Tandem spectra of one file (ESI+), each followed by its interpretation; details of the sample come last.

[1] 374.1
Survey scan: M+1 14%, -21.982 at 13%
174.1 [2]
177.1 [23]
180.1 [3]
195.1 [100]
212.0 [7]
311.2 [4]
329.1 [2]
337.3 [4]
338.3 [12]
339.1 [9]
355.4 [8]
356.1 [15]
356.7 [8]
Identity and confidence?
Ion formula probably C16H24NO9+. This spectrum alone may not be enough to confirm it. Confidence 0.63. Observed at 20.6 min. Energy setting: 35.

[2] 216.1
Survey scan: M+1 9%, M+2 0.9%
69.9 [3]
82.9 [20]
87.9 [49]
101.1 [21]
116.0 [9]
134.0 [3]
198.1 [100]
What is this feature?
Ion formula probably C9H14NO5+. This spectrum alone may not be enough to confirm it. Observed at 19.2 min. Energy setting: 35.

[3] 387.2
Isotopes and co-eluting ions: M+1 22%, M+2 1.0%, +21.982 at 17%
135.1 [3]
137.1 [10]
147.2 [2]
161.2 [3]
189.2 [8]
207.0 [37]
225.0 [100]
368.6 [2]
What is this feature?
Ion formula probably C19H31O8+. This spectrum alone may not be enough to confirm it. Observed at 20.3 min. Energy setting: 35.

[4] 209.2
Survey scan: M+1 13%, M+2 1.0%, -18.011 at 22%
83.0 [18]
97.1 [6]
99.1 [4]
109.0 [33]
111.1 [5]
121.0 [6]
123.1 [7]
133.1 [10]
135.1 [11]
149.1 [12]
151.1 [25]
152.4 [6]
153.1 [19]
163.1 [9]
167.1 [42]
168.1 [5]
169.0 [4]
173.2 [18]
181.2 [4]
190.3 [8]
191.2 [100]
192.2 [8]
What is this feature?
Ion formula probably C13H21O2+. This spectrum alone may not be enough to confirm it. Observed at 20.6 min. Energy setting: 35.

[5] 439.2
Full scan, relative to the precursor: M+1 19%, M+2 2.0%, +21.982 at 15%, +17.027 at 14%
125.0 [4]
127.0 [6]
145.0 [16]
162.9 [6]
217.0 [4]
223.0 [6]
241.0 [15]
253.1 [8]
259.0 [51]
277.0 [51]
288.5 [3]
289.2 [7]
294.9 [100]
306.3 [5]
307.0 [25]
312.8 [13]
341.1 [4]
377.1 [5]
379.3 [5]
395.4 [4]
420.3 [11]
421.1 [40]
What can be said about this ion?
Ion formula probably C20H31N4O7+. This spectrum alone may not be enough to confirm it. Observed at 19.2 min. Energy setting: 35.

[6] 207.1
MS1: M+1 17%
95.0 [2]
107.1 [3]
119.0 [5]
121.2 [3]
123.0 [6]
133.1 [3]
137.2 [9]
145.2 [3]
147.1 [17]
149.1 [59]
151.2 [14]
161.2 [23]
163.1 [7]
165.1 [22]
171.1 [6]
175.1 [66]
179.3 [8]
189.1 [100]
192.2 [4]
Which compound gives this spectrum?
Ion formula probably C13H19O2+. This spectrum alone may not be enough to confirm it. Observed at 20.5 min. Energy setting: 35.

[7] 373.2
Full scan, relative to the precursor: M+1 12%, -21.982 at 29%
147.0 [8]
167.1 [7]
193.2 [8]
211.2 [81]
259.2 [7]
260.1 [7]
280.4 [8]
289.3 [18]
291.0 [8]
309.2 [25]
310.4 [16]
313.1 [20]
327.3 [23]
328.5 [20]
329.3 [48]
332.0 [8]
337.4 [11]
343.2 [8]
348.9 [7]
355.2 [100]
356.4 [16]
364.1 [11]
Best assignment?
Ion formula probably C16H30NaO8+. This spectrum alone may not be enough to confirm it. Observed at 19.5 min. Energy setting: 35.

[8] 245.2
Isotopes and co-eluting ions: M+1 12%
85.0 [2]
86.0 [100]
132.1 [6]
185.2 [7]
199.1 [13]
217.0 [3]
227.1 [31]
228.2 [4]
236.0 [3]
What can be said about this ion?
Ion formula probably C12H25N2O3+. This spectrum alone may not be enough to confirm it. Observed at 19.6 min. Energy setting: 35.

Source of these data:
Listed for the study as a whole: Medicago truncatula, blank sample
Acquired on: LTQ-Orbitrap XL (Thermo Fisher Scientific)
Sample: treatment: Unlabeled; cultivar: Jemalong A17; organism: Medicago truncatula; tissue: shoot
Project: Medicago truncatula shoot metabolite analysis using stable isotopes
